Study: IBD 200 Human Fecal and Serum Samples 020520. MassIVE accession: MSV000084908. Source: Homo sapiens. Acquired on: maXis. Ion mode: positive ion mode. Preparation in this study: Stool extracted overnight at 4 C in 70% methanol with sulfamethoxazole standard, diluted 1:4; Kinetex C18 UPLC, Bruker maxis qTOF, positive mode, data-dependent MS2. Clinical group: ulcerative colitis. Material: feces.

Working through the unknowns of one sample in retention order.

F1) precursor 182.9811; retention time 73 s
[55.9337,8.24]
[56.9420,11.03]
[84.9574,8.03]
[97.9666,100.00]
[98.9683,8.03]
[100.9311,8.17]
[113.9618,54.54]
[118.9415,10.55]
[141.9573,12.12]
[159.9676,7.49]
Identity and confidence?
Reads as inorganic or metal-containing ion. Estimated probability 0.80.

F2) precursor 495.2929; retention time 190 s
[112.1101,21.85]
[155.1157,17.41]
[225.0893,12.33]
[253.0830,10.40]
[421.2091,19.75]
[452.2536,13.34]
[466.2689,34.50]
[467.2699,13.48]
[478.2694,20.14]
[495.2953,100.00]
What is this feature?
C28H39N4O4+; most likely C28H38N4O4 as [M+H]+. No structure assigned. This scan alone may not settle the call. Estimated probability 0.91.
Chance of each structure for C28H38N4O4 [M+H]+: O=C1CC2NCCCNCCCCN(CCCN1)C(=O)CCc1ccc(O)c(c1)Oc1ccc2cc1 (in silico): 0.16 | not listed: 0.84
Peak assignments: m/z 495.2953 C28H39N4O4+ precursor | m/z 478.2694 C28H36N3O4+ | m/z 466.2689 C27H36N3O4+ | m/z 452.2536 C26H34N3O4+ | m/z 421.2091 C25H29N2O4+ | m/z 253.0830 C16H13O3+ | m/z 112.1101 C7H14N+

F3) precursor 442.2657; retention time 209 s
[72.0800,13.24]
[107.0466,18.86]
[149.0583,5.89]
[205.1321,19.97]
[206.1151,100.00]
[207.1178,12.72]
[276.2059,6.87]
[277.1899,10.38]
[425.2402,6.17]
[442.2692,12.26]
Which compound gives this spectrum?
C25H36N3O4+; most likely C25H35N3O4 as [M+H]+. No structure assigned. Estimated probability 0.86.
Chance of each structure for C25H35N3O4 [M+H]+: NCCCCN(CCCNC(=O)CCc1ccc(O)cc1)C(=O)CCc1ccc(O)cc1 (in silico): 0.11 | O=C(CCc1ccc(O)cc1)NCCCCNCCCNC(=O)CCc1ccc(O)cc1 (in silico): 0.05 | not listed: 0.84
Peak assignments: m/z 442.2692 C25H36N3O4+ precursor | m/z 425.2402 C25H33N2O4+ | m/z 277.1899 C16H25N2O2+ | m/z 276.2059 C16H26N3O+ | m/z 205.1321 C12H17N2O+ | m/z 107.0466 C2H7N2O3+ | m/z 72.0800 C4H10N+

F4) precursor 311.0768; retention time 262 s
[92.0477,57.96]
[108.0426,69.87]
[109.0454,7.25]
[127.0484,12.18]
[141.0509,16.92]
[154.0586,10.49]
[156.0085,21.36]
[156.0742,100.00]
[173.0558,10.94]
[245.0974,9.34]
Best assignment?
Likely Sulfadimethoxine, COc1cc(NS(=O)(=O)c2ccc(N)cc2)nc(OC)n1 (C12H14N4O4S, [M+H]+). Class: Benzene and substituted derivatives. Estimated probability 0.76.
Chance of each structure for C12H14N4O4S [M+H]+: Sulfadimethoxine, COc1cc(NS(=O)(=O)c2ccc(N)cc2)nc(OC)n1: 0.76 | sulphamoprine, COc1cc(OC)nc(NS(=O)(=O)c2ccc(N)cc2)n1: 0.09 | Sulfadoxine, COc1ncnc(NS(=O)(=O)c2ccc(N)cc2)c1OC: 0.05 | not listed: 0.10
Peak assignments: m/z 173.0558 C6H9N2O4+ | m/z 127.0484 C5H7N2O2+ | m/z 92.0477 C6H6N+

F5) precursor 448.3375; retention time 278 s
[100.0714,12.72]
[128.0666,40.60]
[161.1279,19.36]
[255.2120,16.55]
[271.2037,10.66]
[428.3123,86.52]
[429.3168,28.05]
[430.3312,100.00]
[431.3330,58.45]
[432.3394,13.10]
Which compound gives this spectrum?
Composition C27H46NO4+; not identified further.

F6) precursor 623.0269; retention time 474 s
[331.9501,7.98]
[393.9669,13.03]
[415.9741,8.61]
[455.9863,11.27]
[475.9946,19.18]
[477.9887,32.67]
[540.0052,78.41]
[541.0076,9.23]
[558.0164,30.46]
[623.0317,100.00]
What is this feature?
Reads as inorganic or metal-containing ion. Estimated probability 0.80.

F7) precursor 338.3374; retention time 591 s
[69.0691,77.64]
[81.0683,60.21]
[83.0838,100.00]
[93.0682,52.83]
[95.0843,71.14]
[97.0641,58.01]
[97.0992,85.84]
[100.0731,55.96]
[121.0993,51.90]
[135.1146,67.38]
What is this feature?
Best ion formula, uncertain: C22H44NO+. Estimated probability 0.80.
Peak assignments: m/z 121.0993 C9H13+ | m/z 97.0992 C7H13+ | m/z 97.0641 C6H9O+ | m/z 95.0843 C7H11+ | m/z 93.0682 C7H9+ | m/z 83.0838 C6H11+ | m/z 81.0683 C6H9+ | m/z 69.0691 C5H9+

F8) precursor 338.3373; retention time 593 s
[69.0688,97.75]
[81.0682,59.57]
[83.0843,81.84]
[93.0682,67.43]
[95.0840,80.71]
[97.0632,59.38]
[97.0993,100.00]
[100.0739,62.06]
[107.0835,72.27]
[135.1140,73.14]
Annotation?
Best ion formula, uncertain: C22H44NO+. Estimated probability 0.80.
Peak assignments: m/z 100.0739 C5H10NO+ | m/z 97.0993 C7H13+ | m/z 97.0632 C6H9O+ | m/z 95.0840 C7H11+ | m/z 93.0682 C7H9+ | m/z 83.0843 C6H11+ | m/z 81.0682 C6H9+ | m/z 69.0688 C5H9+
